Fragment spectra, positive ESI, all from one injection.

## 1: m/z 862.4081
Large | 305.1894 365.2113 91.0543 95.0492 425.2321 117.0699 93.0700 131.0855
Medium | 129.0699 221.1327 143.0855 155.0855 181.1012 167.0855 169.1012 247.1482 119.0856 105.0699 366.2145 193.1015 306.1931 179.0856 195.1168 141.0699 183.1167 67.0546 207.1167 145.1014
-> Low-mass fragments fit 169.1012 C13H13+, 155.0855 C12H11+, 145.1014 C11H13+, 143.0855 C11H11+, 141.0699 C11H9+, 131.0855 C10H11+, 129.0699 C10H9+, 119.0856 C9H11+, 117.0699 C9H9+, 105.0699 C8H9+, 93.0700 C7H9+, 91.0543 C7H7+, 67.0546 C5H7+. Observed at 220 s.

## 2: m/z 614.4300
Large | 399.3259 367.3360 141.0181 [C6H5O4+] 95.0855 [C7H11+] 109.1012 [C8H13+]
Medium | 81.0701 [C6H9+] 299.1380 [C14H21NO6+•] 385.3467 [C27H45O+] 135.1167 [C10H15+] 400.3294 203.1795 [C15H23+] 161.1324 [C12H17+] 368.3395 121.1012 [C9H13+] 189.1637 [C14H21+] 257.2263 [C19H29+] 147.1169 [C11H15+] 126.0218 149.1324 [C11H17+] 215.1796 [C16H23+] 107.0855 [C8H11+] 175.1481 [C13H19+] 255.2105 [C19H27+] 133.1010 [C10H13+] 69.0702 [C5H9+] 123.1167 [C9H15+] 159.0290 [C6H7O5+] 111.1167 [C8H15+]
-> The ion is C33H60NO9+. Class: Steroids and steroid derivatives. Confidence 0.99. Observed at 219 s.

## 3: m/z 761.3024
Large | 475.1711 [C23H27N2O9+] 241.1335 [C15H17N2O+] 299.1382 [C17H19N2O3+]
Medium | 476.1741 89.0598 [C4H9O2+] 457.1607 [C23H25N2O8+] 242.1368 300.1416 301.1536 [C17H21N2O3+]
Small | 133.0858 [C6H13O3+] 103.0390 [C4H7O3+] 281.1278 [C17H17N2O2+]
-> Ion C39H45N4O12+, likely [M+H]+ of C39H44N4O12; structure open. Class: Tetrapyrroles and derivatives. Confidence 0.92. Observed at 217 s.
Chance of each structure for C39H44N4O12 [M+H]+: Bilirubin glucuronide, C=CC1=C(C)C(=Cc2[nH]c(Cc3[nH]c(C=C4NC(=O)C(C)=C4C=C)c(C)c3CCC(=O)O)c(CCC(=O)OC3OC(C(=O)O)C(O)C(O)C3O)c2C)NC1=O: 25%; mono(glucosyluronic acid)bilirubin, C=CC1=C(C)C(=Cc2[nH]c(Cc3[nH]c(C=C4NC(=O)C(C)=C4C=C)c(C)c3CCC(=O)OC3OC(C(=O)O)C(O)C(O)C3O)c(CCC(=O)O)c2C)NC1=O: 21%; C=CC1=C(C)C(=Cc2[nH]c(Cc3[nH]c(C=C4NC(=O)C(C)=C4C=C)c(C)c3CCC(=O)O)c(CCC(=O)OC3C(O)OC(C(=O)O)C(O)C3O)c2C)NC1=O: 6%; other: 48%

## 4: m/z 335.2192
Large | 335.2190 [C18H32NaO4+ precursor]
Medium | 163.0754 [C10H11O2+] 111.0440 [C6H7O2+]
Small | 147.0804 [C10H11O+] 93.0699 [C7H9+] 95.0855 [C7H11+] 81.0700 [C6H9+] 89.0233 [C3H5O3+] 135.1168 [C10H15+] 137.0597 [C8H9O2+] 165.0910 [C10H13O2+] 119.0856 [C9H11+] 67.0546 [C5H7+] 121.0648 [C8H9O+] 55.0547 [C4H7+] 109.0649 [C7H9O+] 79.0544 [C6H7+] 109.1011 [C8H13+] 299.2003 317.2098 [C18H30NaO3+ (loss of H2O)] 135.0803 [C9H11O+] 83.0493 [C5H7O+] 85.0285 [C4H5O2+] 91.0542 [C7H7+] 69.0702 [C5H9+] 107.0854 [C8H11+] 105.0698 [C8H9+] 99.0441 [C5H7O2+]
-> Ion C18H32NaO4+, likely [M+Na]+ of C18H32O4; structure open. This scan alone may not settle the call. Confidence 0.90. Observed at 226 s.

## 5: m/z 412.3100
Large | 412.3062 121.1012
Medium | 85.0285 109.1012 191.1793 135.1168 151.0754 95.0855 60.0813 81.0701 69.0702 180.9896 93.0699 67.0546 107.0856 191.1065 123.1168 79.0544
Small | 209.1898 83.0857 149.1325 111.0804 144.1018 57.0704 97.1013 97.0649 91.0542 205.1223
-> Low-mass fragments fit 149.1325 C11H17+, 135.1168 C10H15+, 123.1168 C9H15+, 121.1012 C9H13+, 109.1012 C8H13+, 107.0856 C8H11+, 97.1013 C7H13+, 95.0855 C7H11+, 93.0699 C7H9+, 91.0542 C7H7+, 85.0285 C4H5O2+, 83.0857 C6H11+, 81.0701 C6H9+, 79.0544 C6H7+, 69.0702 C5H9+, 67.0546 C5H7+, 60.0813 C3H10N+, 57.0704 C4H9+. Observed at 217 s.

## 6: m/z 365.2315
Large | 365.2306 [C21H33O5+ precursor] 291.1949 [C18H27O3+ (loss of C3H6O2)] 193.1222 [C12H17O2+] 165.0910 [C10H13O2+]
Medium | 239.1254 138.0550 107.0855 [C8H11+] 109.1012 [C8H13+] 67.0546 [C5H7+] 95.0855 [C7H11+] 81.0701 [C6H9+] 93.0699 [C7H9+] 171.1017 [C9H15O3+] 99.0805 [C6H11O+] 71.0859 [C5H11+] 125.0960 [C8H13O+] 79.0545 [C6H7+] 179.1063 [C11H15O2+] 249.1097 195.0995 245.1905 [C17H25O+] 69.0702 [C5H9+] 197.1900 [C13H25O+] 151.1117 [C10H15O+] 147.1168 [C11H15+] 168.0655 135.0806 [C9H11O+]
Small | 292.1977
-> Tentative composition C21H33O5+. This scan alone may not settle the call. Confidence 0.80. Observed at 228 s.

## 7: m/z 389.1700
Large | 389.1699 [C16H31NaO7P+ precursor] 89.0598 [C4H9O2+] 133.0860 [C6H13O3+]
Medium | 93.0699 [C7H9+] 333.1068 [C12H23NaO7P+ (loss of C4H8)] 59.0496 [C3H7O+] 81.0701 [C6H9+] 95.0856 [C7H11+] 121.1012 [C9H13+] 109.1012 [C8H13+] 125.0962 [C8H13O+] 291.1951 [C16H28NaO3+ (loss of H3PO4)] 107.0855 [C8H11+] 67.0546 [C5H7+] 135.1168 [C10H15+] 177.0287 [C4H11NaO4P+] 149.0596 [C9H9O2+] 259.0339 [C8H13NaO6P+] 83.0857 [C6H11+] 277.0439 [C8H15NaO7P+] 69.0702 [C5H9+] 119.0855 [C9H11+] 91.0543 [C7H7+] 133.1008 [C10H13+] 111.0805 [C7H11O+] 79.0544 [C6H7+] 177.1119 [C8H17O4+] 105.0700 [C8H9+]
-> Ion C16H31NaO7P+, likely [M+Na]+ of C16H31O7P; structure open. This scan alone may not settle the call. Confidence 0.84. Observed at 220 s.

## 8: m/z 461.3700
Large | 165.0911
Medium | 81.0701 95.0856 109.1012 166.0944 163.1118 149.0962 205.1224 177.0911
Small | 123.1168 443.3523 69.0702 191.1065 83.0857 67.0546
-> Low-mass fragments fit 123.1168 C9H15+, 109.1012 C8H13+, 95.0856 C7H11+, 81.0701 C6H9+, 69.0702 C5H9+. Observed at 228 s.

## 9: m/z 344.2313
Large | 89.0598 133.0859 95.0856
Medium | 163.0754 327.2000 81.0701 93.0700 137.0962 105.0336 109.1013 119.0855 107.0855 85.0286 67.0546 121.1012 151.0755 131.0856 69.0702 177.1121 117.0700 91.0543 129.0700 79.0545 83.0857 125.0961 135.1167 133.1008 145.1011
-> Low-mass fragments fit 145.1011 C11H13+, 135.1167 C10H15+, 133.1008 C10H13+, 131.0856 C10H11+, 129.0700 C10H9+, 121.1012 C9H13+, 119.0855 C9H11+, 117.0700 C9H9+, 109.1013 C8H13+, 107.0855 C8H11+, 95.0856 C7H11+, 93.0700 C7H9+, 91.0543 C7H7+, 89.0598 C4H9O2+, 85.0286 C4H5O2+, 83.0857 C6H11+, 81.0701 C6H9+, 79.0545 C6H7+, 69.0702 C5H9+, 67.0546 C5H7+. Observed at 225 s.

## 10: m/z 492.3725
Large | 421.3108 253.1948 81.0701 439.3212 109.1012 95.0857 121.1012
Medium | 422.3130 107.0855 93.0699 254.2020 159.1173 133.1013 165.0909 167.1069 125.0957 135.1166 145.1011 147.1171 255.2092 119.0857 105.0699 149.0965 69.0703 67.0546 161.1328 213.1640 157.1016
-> Ranked ion formulas (unconfirmed): C26H54NO5S+ (95% of fragment height). Low-mass fragments fit 161.1328 C12H17+, 159.1173 C12H15+, 157.1016 C12H13+, 147.1171 C11H15+, 145.1011 C11H13+, 135.1166 C10H15+, 133.1013 C10H13+, 121.1012 C9H13+, 119.0857 C9H11+, 109.1012 C8H13+, 107.0855 C8H11+, 105.0699 C8H9+, 95.0857 C7H11+, 93.0699 C7H9+, 81.0701 C6H9+, 69.0703 C5H9+, 67.0546 C5H7+. Observed at 227 s.

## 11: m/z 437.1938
Large | 437.1936 [C24H30NaO6+ precursor]
Small | 81.0701 [C6H9+] 95.0855 [C7H11+] 133.1012 [C10H13+] 109.1013 [C8H13+] 85.0286 [C4H5O2+] 60.0812 93.0699 [C7H9+] 121.1012 [C9H13+] 119.0856 [C9H11+] 69.0702 [C5H9+] 107.0856 [C8H11+] 67.0546 [C5H7+] 71.0493 [C4H7O+] 105.0700 [C8H9+] 83.0857 [C6H11+] 147.1166 [C11H15+] 135.1169 [C10H15+] 79.0545 [C6H7+] 97.1014 [C7H13+] 161.1327 [C12H17+] 91.0542 [C7H7+] 97.0648 [C6H9O+] 55.0547 [C4H7+] 123.0805 [C8H11O+] 131.0852 [C10H11+] 217.1954 [C16H25+] 89.0597
-> Ion C24H30NaO6+, likely [M+Na]+ of C24H30O6; structure open. Confidence 0.73. Observed at 221 s.

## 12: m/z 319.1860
Large | 123.1169 [C9H15+] 84.0445 [C4H6NO+] 125.0961 [C8H13O+] 56.0500 [C3H6N+] 83.0493 [C5H7O+] 122.1090 86.0601 [C4H8NO+]
Medium | 55.0547 [C4H7+] 170.1176 [C9H16NO2+] 107.0855 [C8H11+] 83.0857 [C6H11+] 56.0625 140.1196 81.0701 [C6H9+] 115.0390 [C5H7O3+] 124.1201 112.0882 139.1117 [C9H15O+]
Small | 85.0649 [C5H9O+] 97.1012 [C7H13+] 95.0855 [C7H11+] 69.0702 [C5H9+] 67.0546 [C5H7+] 82.0778 109.1012 [C8H13+] 126.0995 124.0757 [C7H10NO+] 301.2167
-> Ion C14H27N2O6+, likely [M+NH4]+ of C14H23NO6; structure open. Another ion of the same compound would help confirm this. Confidence 0.86. Observed at 224 s.

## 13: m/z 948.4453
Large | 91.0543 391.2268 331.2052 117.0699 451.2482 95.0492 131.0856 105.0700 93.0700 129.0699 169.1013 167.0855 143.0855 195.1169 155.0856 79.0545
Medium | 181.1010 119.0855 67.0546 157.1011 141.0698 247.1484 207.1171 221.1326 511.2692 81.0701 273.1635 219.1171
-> Low-mass fragments fit 169.1013 C13H13+, 157.1011 C12H13+, 155.0856 C12H11+, 143.0855 C11H11+, 141.0698 C11H9+, 131.0856 C10H11+, 129.0699 C10H9+, 119.0855 C9H11+, 117.0699 C9H9+, 105.0700 C8H9+, 93.0700 C7H9+, 91.0543 C7H7+, 81.0701 C6H9+, 79.0545 C6H7+, 67.0546 C5H7+. Observed at 225 s.

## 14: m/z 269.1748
Large | 195.1380 [C12H19O2+ (loss of C3H6O2)]
Medium | 109.1012 [C8H13+] 196.1414 269.1740 [C15H25O4+ precursor] 149.1326 [C11H17+] 135.0804 [C9H11O+] 139.0754 [C8H11O2+] 151.1482 [C11H19+] 137.0961 [C9H13O+] 95.0856 [C7H11+] 57.0704 [C4H9+] 121.1012 [C9H13+] 167.1433 [C11H19O+] 193.1587 [C13H21O+ (loss of C2H4O3)]
Small | 191.1432 [C13H19O+ (loss of C2H6O3)] 251.2009 107.0855 [C8H11+] 123.1169 [C9H15+] 73.0651 [C4H9O+] 125.0961 [C8H13O+] 81.0701 [C6H9+] 237.1485 [C14H21O3+ (loss of CH4O)] 83.0857 [C6H11+] 135.1166 [C10H15+] 195.1020 [C11H15O3+ (loss of C4H10O)]
-> Ion C15H25O4+, likely [M+H]+ of C15H24O4; structure open. Confidence 0.90. Observed at 228 s.

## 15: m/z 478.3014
Large | 227.1278 [C12H19O4+] 125.0961 [C8H13O+] 165.0910 [C10H13O2+] 97.1012 [C7H13+] 443.2638 [C23H39O8+ (loss of H2O + NH3)] 189.1122 [C9H17O4+] 245.1375 [C12H21O5+]
Medium | 81.0701 [C6H9+] 107.0855 [C8H11+] 69.0702 [C5H9+] 95.0856 [C7H11+] 83.0857 [C6H11+] 109.1012 [C8H13+] 217.1429 [C11H21O4+] 89.0598 [C4H9O2+] 273.1685 [C14H25O5+] 93.0699 [C7H9+] 167.0702 [C9H11O3+] 153.0910 [C9H13O2+] 119.0854 [C9H11+] 444.2669 135.0804 [C9H11O+] 55.0547 [C4H7+] 67.0546 [C5H7+] 123.1169 [C9H15+] 133.0861 [C6H13O3+] 121.1011 [C9H13+] 228.1312
-> Ion C23H44NO9+, likely [M+NH4]+ of C23H40O9; structure open. Confidence 0.90. Observed at 222 s.

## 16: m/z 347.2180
Large | 95.0856 [C7H11+] 81.0701 [C6H9+] 109.1012 [C8H13+] 153.0910 [C9H13O2+] 125.0961 [C8H13O+] 121.1013 [C9H13+] 97.1012 [C7H13+] 347.2203 [C19H32NaO4+ precursor] 265.2162 [C17H29O2+ (loss of C2H3NaO2)] 83.0857 [C6H11+] 107.0855 [C8H11+] 279.1954 [C17H27O3+ (loss of C2H5NaO)] 67.0546 [C5H7+] 93.0699 [C7H9+] 123.1169 [C9H15+] 311.2215 135.1169 [C10H15+] 69.0702 [C5H9+] 119.0854 [C9H11+] 313.2359
Medium | 126.0220 139.0752 [C8H11O2+] 293.2111 [C18H29O3+ (loss of CH3NaO)] 135.0806 [C9H11O+] 201.1636 [C15H21+] 57.0703 [C4H9+] 71.0859 [C5H11+] 99.0805 [C6H11O+]
-> Ion C19H32NaO4+, likely [M+Na]+ of C19H32O4; structure open. Confidence 0.76. Observed at 225 s.

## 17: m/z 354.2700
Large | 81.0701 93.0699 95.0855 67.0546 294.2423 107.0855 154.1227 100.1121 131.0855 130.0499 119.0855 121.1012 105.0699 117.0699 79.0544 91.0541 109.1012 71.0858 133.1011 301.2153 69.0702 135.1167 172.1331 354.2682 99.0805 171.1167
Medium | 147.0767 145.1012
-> Low-mass fragments fit 145.1012 C11H13+, 135.1167 C10H15+, 133.1011 C10H13+, 131.0855 C10H11+, 130.0499 C5H8NO3+, 121.1012 C9H13+, 119.0855 C9H11+, 117.0699 C9H9+, 109.1012 C8H13+, 107.0855 C8H11+, 105.0699 C8H9+, 100.1121 C6H14N+, 95.0855 C7H11+, 93.0699 C7H9+, 91.0541 C7H7+, 81.0701 C6H9+, 79.0544 C6H7+, 71.0858 C5H11+, 69.0702 C5H9+, 67.0546 C5H7+. Observed at 222 s.

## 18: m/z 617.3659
Large | 95.0855 [C7H11+] 81.0701 [C6H9+] 423.3256 137.1325 [C10H17+] 269.1900 [C19H25O+] 267.1741 [C19H23O+] 133.1013 [C10H13+] 441.3369 109.1012 [C8H13+] 69.0702 [C5H9+]
Medium | 126.0218 141.0182 [C6H5O4+] 145.1013 [C11H13+] 424.3278 85.0287 [C4H5O2+] 99.0806 [C6H11O+] 107.0855 [C8H11+] 111.1168 [C8H15+] 121.1011 [C9H13+] 67.0545 [C5H7+] 173.0958 [C12H13O+] 93.0701 [C7H9+] 442.3406 270.1932 119.0853 [C9H11+] 55.0549 [C4H7+] 59.0496 [C3H7O+] 113.0960 [C7H13O+]
-> Ion C33H54NaO9+, likely [M+Na]+ of C33H54O9; structure open. Another ion of the same compound would help confirm this. Confidence 0.76. Observed at 226 s.

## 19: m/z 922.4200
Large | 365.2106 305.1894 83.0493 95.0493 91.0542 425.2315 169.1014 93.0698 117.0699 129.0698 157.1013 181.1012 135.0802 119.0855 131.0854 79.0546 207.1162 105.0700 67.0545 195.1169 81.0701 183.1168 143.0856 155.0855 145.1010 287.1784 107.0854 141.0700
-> Low-mass fragments fit 169.1014 C13H13+, 157.1013 C12H13+, 155.0855 C12H11+, 145.1010 C11H13+, 143.0856 C11H11+, 141.0700 C11H9+, 131.0854 C10H11+, 129.0698 C10H9+, 119.0855 C9H11+, 117.0699 C9H9+, 107.0854 C8H11+, 105.0700 C8H9+, 93.0698 C7H9+, 91.0542 C7H7+, 81.0701 C6H9+, 79.0546 C6H7+, 67.0545 C5H7+. Observed at 223 s.

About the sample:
Organism: Homo sapiens
Mass spectrometer: Q Exactive
Extract: ethanol-water (9:1)
Time: day 8
Method: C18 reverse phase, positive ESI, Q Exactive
Material: feces
Tags: SEED, untargeted metabolomics, fecal
Repository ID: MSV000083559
